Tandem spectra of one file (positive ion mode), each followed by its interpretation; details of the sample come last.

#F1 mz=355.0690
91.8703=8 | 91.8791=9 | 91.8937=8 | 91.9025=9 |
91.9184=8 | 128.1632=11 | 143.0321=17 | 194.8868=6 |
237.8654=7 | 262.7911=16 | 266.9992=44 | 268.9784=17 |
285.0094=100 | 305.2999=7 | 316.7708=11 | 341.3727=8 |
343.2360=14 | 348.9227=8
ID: Likely siloxane background ion. A better scan would help confirm this. Elutes at 0.2 min.

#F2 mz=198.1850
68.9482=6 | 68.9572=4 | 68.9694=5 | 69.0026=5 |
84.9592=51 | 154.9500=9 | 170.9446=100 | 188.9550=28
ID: Tentative composition C12H24NO+. This spectrum alone may not be enough to confirm it. Some main peaks are unassigned, so the spectrum may be mixed. Elutes at 0.8 min.

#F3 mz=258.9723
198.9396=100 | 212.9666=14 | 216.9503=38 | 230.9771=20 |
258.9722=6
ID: Likely inorganic or metal-containing ion. Elutes at 0.8 min.

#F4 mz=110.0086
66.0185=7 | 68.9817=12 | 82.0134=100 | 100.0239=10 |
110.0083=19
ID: Probably not a sample metabolite as such: magnesium adduct ion, MgC3H4NO2+. Elutes at 0.8 min.

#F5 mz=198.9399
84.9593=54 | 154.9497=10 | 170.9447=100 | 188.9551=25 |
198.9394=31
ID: Likely inorganic or metal-containing ion. Elutes at 0.9 min.

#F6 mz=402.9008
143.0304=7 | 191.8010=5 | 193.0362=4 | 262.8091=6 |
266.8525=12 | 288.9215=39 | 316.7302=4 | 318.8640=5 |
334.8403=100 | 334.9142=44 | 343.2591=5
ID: Likely inorganic or metal-containing ion. Elutes at 0.9 min.

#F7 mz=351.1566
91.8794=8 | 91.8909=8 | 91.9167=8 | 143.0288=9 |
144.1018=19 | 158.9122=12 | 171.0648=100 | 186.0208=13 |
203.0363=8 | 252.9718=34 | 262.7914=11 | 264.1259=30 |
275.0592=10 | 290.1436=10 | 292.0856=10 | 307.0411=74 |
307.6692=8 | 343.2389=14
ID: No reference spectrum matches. Formula: undetermined. Elutes at 1.0 min.

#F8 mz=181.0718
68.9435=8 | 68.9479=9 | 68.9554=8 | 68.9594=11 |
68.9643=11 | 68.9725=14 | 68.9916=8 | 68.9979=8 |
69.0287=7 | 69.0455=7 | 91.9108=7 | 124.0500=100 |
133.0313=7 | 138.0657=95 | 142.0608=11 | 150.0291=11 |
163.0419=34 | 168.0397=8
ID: C7H9N4O2+; most likely C7H8N4O2 as [M+H]+. No structure assigned. A better scan would help confirm this. Elutes at 1.0 min.
Assigned peaks: 68.9979: C3HO2+ | 69.0455: C3H5N2+ | 124.0500: C5H6N3O+ | 138.0657: C6H8N3O+ | 142.0608: C5H8N3O2+ | 150.0291: C6H4N3O2+

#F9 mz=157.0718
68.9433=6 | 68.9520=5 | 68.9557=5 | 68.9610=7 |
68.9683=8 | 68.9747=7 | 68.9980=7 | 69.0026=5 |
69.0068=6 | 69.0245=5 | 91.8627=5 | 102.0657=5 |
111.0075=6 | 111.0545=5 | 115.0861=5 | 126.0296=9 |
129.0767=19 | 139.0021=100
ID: Tentative composition C5H9N4O2+. This spectrum alone may not be enough to confirm it. Some main peaks are unassigned, so the spectrum may be mixed. Elutes at 1.1 min.

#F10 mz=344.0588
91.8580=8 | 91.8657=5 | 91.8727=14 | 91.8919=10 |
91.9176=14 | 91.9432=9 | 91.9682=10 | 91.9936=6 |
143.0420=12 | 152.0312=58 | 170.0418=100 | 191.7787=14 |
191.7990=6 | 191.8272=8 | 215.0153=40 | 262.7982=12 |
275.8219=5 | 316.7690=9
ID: Tentative composition C11H15NNaO10+. Elutes at 1.1 min.
Assigned peaks: 152.0312: C5H7NNaO3+ | 170.0418: C5H9NNaO4+ | 215.0153: C6H8NaO7+

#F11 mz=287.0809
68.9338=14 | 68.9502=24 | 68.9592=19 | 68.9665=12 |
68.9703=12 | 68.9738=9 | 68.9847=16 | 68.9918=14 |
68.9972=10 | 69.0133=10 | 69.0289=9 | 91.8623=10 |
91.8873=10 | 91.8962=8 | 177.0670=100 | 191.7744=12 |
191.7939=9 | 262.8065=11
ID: Tentative composition C9H21O6P2+. A better scan would help confirm this. Some main peaks are unassigned, so the spectrum may be mixed. Elutes at 1.2 min.

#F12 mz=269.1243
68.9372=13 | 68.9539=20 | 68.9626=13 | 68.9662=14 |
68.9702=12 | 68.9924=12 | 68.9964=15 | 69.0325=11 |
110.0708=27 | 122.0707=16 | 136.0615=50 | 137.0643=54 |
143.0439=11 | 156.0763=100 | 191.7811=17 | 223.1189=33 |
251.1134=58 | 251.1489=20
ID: C11H17N4O4+; most likely C11H16N4O4 as [M+H]+. No structure assigned. Elutes at 1.3 min.
Assigned peaks: 68.9964: C3HO2+ | 69.0325: C4H5O+ | 110.0708: C5H8N3+ | 122.0707: C6H8N3+ | 156.0763: C6H10N3O2+ | 223.1189: C10H15N4O2+ | 251.1134: C11H15N4O3+
Ranked candidates for C11H16N4O4 [M+H]+: N-Acetyl-L-carnosine, CC(=O)NCCC(=O)NC(Cc1cnc[nH]1)C(=O)O: 0.12 | Hydroxyprolyl-Histidine, O=C(O)C(Cc1cnc[nH]1)NC(=O)C1CC(O)CN1: 0.09 | other: 0.79

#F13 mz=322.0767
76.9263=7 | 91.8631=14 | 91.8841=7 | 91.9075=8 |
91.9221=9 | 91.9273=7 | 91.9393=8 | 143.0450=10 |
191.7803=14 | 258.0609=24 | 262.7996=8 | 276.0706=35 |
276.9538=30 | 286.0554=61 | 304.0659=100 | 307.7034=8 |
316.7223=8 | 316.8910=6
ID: Tentative composition C11H16NO10+. Likely class: Carboxylic acids and derivatives. Elutes at 1.3 min.
Assigned peaks: 258.0609: C10H12NO7+ | 276.0706: C10H14NO8+ | 286.0554: C11H12NO8+ | 304.0659: C11H14NO9+

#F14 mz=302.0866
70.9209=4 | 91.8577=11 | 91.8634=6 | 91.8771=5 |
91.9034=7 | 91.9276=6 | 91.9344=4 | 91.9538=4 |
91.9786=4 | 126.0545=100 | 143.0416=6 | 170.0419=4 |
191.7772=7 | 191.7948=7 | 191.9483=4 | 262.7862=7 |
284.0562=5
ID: Tentative composition C12H16NO8+. Elutes at 1.3 min.
Assigned peaks: 126.0545: C6H8NO2+

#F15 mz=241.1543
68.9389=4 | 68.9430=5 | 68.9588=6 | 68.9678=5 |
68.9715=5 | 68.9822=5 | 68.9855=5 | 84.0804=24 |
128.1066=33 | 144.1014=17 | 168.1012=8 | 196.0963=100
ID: C12H21N2O3+; most likely C12H20N2O3 as [M+H]+. No structure assigned. Elutes at 1.4 min.
Assigned peaks: 84.0804: C5H10N+ | 128.1066: C7H14NO+ | 144.1014: C7H14NO2+ | 168.1012: C9H14NO2+ | 196.0963: C10H14NO3+
Ranked candidates for C12H20N2O3 [M+H]+: O=C(NC1(C(=O)O)CCCC1)C1CCCCN1: 0.10 | other: 0.90

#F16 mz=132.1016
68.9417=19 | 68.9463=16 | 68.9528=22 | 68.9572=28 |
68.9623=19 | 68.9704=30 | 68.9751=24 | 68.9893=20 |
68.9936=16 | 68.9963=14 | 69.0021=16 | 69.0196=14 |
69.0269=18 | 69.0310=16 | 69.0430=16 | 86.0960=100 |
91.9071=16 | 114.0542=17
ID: Ion formula C6H14NO2+; adduct and structure open. Some main peaks are unassigned, so the spectrum may be mixed. Elutes at 1.4 min.

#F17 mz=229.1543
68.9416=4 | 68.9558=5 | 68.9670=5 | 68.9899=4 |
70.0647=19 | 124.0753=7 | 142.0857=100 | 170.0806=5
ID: C11H21N2O3+; most likely C11H20N2O3 as [M+H]+. No structure assigned. A better scan would help confirm this. Elutes at 1.5 min.
Assigned peaks: 70.0647: C4H8N+ | 124.0753: C7H10NO+ | 142.0857: C7H12NO2+ | 170.0806: C8H12NO3+

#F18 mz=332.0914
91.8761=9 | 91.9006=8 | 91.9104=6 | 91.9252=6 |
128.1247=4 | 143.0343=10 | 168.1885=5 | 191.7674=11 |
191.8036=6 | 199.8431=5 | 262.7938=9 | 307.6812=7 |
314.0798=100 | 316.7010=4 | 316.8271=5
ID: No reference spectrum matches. Formula candidates: C20H14NO4+, score 0.44. Losses from the precursor: H2O to 314.0798. Elutes at 1.5 min.

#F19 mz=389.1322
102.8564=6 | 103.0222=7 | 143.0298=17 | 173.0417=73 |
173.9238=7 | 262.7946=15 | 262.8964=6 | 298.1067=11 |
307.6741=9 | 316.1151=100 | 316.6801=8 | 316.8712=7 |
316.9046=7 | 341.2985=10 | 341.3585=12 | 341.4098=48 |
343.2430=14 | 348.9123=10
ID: [M+Na]+ of C17H22N2O7; best candidate, uncertain: Tryptophan 2-C-mannoside, NC(Cc1c(C2OC(CO)C(O)C(O)C2O)[nH]c2ccccc12)C(=O)O. Another ion of the same compound would help confirm this. Elutes at 1.9 min.
Assigned peaks: 173.0417: C5H10NaO5+ | 298.1067: C17H16NO4+ | 316.1151: C15H19NNaO5+

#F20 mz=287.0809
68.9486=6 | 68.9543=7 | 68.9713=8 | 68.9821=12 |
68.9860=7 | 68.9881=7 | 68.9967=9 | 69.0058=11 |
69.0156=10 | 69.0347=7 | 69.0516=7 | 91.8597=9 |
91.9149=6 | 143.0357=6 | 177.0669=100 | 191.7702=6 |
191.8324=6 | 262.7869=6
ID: C9H21O6P2+; most likely C9H20O6P2 as [M+H]+. No structure assigned. A better scan would help confirm this. Elutes at 2.1 min.
Assigned peaks: 68.9967: C3HO2+ | 177.0669: C7H14O3P+
Ranked candidates for C9H20O6P2 [M+H]+: CCC1(COP(C)(=O)OC)COP(C)(=O)OC1: 0.24 | other: 0.76

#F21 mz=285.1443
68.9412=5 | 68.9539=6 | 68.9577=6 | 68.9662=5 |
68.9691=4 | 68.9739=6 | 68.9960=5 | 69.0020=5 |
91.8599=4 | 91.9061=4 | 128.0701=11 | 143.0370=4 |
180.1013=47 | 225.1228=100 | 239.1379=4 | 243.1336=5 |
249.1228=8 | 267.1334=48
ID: C13H21N2O5+; most likely C13H20N2O5 as [M+H]+. No structure assigned. Likely class: Carboxylic acids and derivatives. Elutes at 2.1 min.
Assigned peaks: 68.9960: C3HO2+ | 128.0701: C6H10NO2+ | 180.1013: C10H14NO2+ | 225.1228: C11H17N2O3+ | 239.1379: C12H19N2O3+ | 243.1336: C11H19N2O4+ | 249.1228: C13H17N2O3+ | 267.1334: C13H19N2O4+

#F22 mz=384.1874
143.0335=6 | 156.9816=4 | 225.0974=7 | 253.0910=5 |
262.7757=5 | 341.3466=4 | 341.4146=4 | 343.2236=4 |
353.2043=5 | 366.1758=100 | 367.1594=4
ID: Tentative composition C16H26N5O6+. Elutes at 2.1 min.
Assigned peaks: 225.0974: C9H13N4O3+ | 366.1758: C16H24N5O5+ | 367.1594: C16H23N4O6+

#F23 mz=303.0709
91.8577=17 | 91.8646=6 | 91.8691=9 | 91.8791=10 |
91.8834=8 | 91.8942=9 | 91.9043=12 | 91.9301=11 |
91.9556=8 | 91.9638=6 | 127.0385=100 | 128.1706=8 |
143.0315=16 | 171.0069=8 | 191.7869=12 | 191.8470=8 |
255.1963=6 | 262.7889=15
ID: Tentative composition C12H15O9+. Another ion of the same compound would help confirm this. Elutes at 2.1 min.
Assigned peaks: 127.0385: C6H7O3+

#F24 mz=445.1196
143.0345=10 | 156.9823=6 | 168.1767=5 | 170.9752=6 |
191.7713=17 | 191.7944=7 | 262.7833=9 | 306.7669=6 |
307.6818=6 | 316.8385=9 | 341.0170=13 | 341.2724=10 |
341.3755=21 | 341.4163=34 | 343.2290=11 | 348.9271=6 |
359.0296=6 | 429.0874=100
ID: Likely siloxane background ion. A better scan would help confirm this. Elutes at 2.2 min.

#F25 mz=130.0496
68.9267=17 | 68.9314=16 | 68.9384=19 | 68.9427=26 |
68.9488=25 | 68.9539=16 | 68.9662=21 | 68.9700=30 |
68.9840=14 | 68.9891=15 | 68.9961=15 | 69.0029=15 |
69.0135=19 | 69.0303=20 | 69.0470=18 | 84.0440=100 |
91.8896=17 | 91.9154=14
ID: C5H8NO3+; most likely C5H7NO3 as [M+H]+. No structure assigned. Some main peaks are unassigned, so the spectrum may be mixed. Elutes at 2.2 min.

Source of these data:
Sample origin: Homo sapiens
MS platform: LTQ Orbitrap
Treatment: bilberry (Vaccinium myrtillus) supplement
Time: 0 min
Method: positive ionization, DDA, LTQ Orbitrap
Material: urine
Data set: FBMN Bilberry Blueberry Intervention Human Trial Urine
